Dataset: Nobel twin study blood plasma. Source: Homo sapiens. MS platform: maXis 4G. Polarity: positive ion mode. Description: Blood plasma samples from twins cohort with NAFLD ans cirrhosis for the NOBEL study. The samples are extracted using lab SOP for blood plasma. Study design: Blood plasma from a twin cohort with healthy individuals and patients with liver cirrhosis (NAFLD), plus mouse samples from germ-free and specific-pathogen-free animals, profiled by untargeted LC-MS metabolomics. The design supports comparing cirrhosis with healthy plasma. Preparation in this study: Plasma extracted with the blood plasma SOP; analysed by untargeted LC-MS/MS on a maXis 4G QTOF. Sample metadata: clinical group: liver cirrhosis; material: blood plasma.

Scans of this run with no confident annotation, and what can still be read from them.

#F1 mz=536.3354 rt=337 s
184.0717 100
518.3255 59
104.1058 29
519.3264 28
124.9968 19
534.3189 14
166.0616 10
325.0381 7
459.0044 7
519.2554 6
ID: Ion formula C26H51NO8P+; adduct and structure open.

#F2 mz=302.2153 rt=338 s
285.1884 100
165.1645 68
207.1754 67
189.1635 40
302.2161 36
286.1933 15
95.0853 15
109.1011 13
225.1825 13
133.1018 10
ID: Ion formula probably C16H32NO2S+. This scan alone may not settle the call.
Annotated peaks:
95.0853 C7H11+
109.1011 C8H13+
133.1018 C10H13+
165.1645 C12H21+
189.1635 C14H21+
285.1884 C16H29O2S+ (loss of NH3)
302.2161 precursor

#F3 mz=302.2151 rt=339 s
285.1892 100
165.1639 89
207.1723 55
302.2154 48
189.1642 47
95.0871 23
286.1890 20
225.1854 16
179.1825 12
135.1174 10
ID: Ion formula probably C16H32NO2S+. This scan alone may not settle the call.

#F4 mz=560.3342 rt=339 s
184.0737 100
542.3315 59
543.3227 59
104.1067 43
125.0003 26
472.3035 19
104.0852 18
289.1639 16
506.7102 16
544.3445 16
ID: Ion formula probably C28H51NO8P+.

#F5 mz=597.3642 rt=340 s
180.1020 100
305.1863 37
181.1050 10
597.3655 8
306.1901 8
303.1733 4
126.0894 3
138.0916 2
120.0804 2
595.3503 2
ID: Tentatively Stercobilinogen, CCC1C(=O)NC(Cc2[nH]c(Cc3[nH]c(CC4NC(=O)C(C)C4CC)c(C)c3CCC(=O)O)c(CCC(=O)O)c2C)C1C (C33H48N4O6, [M+H]+). Likely class: Tetrapyrroles and derivatives.
Annotated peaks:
180.1020 C10H14NO2+
303.1733 C22H23O+
305.1863 C17H25N2O3+
597.3655 precursor
Candidates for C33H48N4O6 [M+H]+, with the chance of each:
50% Stercobilinogen, CCC1C(=O)NC(Cc2[nH]c(Cc3[nH]c(CC4NC(=O)C(C)C4CC)c(C)c3CCC(=O)O)c(CCC(=O)O)c2C)C1C
50% none of these

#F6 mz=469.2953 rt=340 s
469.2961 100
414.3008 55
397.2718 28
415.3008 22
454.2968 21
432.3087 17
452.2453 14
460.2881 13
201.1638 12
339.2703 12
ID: No annotation.

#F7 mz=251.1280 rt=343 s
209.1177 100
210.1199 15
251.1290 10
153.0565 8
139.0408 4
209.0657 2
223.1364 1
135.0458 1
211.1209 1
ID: C14H19O4+; most likely C14H18O4 as [M+H]+. No structure assigned. This scan alone may not settle the call.
Annotated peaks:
209.1177 C12H17O3+ (loss of C2H2O)
251.1290 precursor

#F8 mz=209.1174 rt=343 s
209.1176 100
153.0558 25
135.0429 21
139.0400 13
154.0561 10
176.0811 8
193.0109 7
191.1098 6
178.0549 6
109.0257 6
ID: Ion formula C12H17O3+; adduct and structure open. This scan alone may not settle the call.

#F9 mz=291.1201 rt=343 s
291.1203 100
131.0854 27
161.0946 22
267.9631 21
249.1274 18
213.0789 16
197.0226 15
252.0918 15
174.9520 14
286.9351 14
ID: Ion formula C14H20NaO5+; adduct and structure open. Another ion of the same compound would help confirm this.

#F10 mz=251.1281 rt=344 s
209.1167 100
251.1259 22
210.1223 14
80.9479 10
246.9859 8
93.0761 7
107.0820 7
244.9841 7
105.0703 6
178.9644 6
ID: C14H19O4+; most likely C14H18O4 as [M+H]+. No structure assigned. This scan alone may not settle the call.
Annotated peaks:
105.0703 C8H9+
209.1167 C12H17O3+ (loss of C2H2O)
251.1259 precursor

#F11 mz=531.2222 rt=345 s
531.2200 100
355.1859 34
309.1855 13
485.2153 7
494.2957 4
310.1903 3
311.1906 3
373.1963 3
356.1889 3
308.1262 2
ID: Ion formula probably C26H36NaO10+. This scan alone may not settle the call.

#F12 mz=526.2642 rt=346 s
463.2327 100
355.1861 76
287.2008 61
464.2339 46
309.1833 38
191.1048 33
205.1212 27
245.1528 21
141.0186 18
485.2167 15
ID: Ion formula probably C26H40NO10+. Another ion of the same compound would help confirm this.
Annotated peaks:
141.0186 C6H5O4+
205.1212 C13H17O2+
245.1528 C16H21O2+
287.2008 C19H27O2+
463.2327 C25H35O8+ (loss of CH5NO2)

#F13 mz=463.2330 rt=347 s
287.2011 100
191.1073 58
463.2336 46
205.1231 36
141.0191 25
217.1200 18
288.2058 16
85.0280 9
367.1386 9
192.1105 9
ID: Ion formula probably C25H35O8+. This scan alone may not settle the call.

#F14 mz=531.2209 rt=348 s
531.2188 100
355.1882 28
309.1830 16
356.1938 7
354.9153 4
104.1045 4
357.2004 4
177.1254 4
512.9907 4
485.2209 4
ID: Ion formula probably C26H36NaO10+.

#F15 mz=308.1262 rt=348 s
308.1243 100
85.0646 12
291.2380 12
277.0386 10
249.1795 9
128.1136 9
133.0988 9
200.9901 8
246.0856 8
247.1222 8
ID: Ion formula probably C17H19NNaO3+. Another ion of the same compound would help confirm this.

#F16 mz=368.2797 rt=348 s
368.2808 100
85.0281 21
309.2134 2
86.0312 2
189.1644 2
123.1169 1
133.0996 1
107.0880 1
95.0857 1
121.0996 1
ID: Ion formula C21H38NO4+; adduct and structure open. This scan alone may not settle the call.
Annotated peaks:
85.0281 C4H5O2+
95.0857 C7H11+
123.1169 C9H15+
189.1644 C14H21+
368.2808 precursor

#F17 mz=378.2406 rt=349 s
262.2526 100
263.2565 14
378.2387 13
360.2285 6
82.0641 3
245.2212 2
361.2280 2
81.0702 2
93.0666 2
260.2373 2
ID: Ion formula C18H37NO5P+; adduct and structure open.

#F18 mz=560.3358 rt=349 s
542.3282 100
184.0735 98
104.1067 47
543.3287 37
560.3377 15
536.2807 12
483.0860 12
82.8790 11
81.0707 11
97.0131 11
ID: Ion formula C28H51NO8P+; adduct and structure open. This scan alone may not settle the call.

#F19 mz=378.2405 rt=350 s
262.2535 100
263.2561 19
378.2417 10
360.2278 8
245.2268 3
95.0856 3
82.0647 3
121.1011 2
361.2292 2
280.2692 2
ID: Ion formula C18H37NO5P+; adduct and structure open. Much of the strong signal is not assigned to this ion.

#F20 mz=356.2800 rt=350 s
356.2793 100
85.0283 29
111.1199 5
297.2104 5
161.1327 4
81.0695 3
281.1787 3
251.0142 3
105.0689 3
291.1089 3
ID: Ion formula probably C20H38NO4+. Likely class: Fatty Acyls.
Annotated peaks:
81.0695 C6H9+
85.0283 C4H5O2+
105.0689 C8H9+
161.1327 C12H17+
356.2793 precursor

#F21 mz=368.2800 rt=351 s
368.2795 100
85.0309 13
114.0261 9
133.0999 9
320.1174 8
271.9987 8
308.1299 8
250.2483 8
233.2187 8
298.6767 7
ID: Ion formula probably C21H38NO4+. This scan alone may not settle the call.

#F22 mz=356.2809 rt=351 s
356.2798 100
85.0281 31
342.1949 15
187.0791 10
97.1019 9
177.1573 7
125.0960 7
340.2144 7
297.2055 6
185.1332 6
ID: Ion formula probably C20H38NO4+. This scan alone may not settle the call.

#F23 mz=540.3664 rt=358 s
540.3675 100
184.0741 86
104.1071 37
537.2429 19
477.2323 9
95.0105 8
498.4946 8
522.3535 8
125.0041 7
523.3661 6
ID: Ion formula probably C26H55NO8P+.

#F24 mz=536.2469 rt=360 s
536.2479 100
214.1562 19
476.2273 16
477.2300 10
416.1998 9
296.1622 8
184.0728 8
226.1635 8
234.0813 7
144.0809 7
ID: By mass alone: 144.0809 C10H10N+.

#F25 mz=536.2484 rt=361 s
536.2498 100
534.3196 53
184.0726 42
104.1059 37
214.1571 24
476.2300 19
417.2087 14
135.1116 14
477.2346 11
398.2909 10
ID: Unknown.

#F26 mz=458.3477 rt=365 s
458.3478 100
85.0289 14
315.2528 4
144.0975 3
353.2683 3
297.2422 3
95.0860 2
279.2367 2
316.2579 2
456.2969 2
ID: Ion formula probably C25H48NO6+. Likely class: Fatty Acyls.
Annotated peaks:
85.0289 C4H5O2+
95.0860 C7H11+
297.2422 C18H33O3+
315.2528 C18H35O4+
353.2683 C21H37O4+
458.3478 precursor

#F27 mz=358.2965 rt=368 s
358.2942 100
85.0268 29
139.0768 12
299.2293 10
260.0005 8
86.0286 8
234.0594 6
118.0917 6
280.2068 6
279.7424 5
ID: Ion formula probably C20H40NO4+. This scan alone may not settle the call.

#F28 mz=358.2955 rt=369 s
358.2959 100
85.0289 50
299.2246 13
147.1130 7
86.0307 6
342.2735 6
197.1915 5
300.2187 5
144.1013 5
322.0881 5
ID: Ion formula probably C20H40NO4+. Likely class: Fatty Acyls.
Annotated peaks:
85.0289 C4H5O2+
144.1013 C7H14NO2+
358.2959 precursor

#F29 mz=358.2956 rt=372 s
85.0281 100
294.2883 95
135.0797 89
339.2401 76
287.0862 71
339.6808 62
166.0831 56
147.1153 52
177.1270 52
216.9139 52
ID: By mass alone: 135.0797 C9H11O+, 85.0281 C4H5O2+.

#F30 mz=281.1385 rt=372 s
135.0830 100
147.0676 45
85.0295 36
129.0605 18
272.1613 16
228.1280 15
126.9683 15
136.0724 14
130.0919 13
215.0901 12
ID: Ion formula probably C15H21O5+. Much of the strong signal is not assigned to this ion.

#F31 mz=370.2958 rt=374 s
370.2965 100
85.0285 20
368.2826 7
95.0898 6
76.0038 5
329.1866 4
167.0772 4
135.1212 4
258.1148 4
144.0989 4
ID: Ion formula probably C21H40NO4+.

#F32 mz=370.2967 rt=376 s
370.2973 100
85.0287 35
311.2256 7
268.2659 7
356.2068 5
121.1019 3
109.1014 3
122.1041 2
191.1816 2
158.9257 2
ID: By mass alone: 109.1014 C8H13+, 85.0287 C4H5O2+.

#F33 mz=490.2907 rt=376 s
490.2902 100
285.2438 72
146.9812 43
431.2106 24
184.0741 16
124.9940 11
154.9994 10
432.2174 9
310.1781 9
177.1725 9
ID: Tentatively the lipid LPC 14:0 (C22H46NO7P, [M+Na]+).
Annotated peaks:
146.9812 C2H5NaO4P+
285.2438 C20H31N+•
310.1781 C13H29NO5P+

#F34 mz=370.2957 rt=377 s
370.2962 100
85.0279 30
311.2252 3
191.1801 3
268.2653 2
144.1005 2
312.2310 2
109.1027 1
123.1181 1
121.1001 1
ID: Ion formula C21H40NO4+; adduct and structure open. This scan alone may not settle the call.
Annotated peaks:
85.0279 C4H5O2+
370.2962 precursor
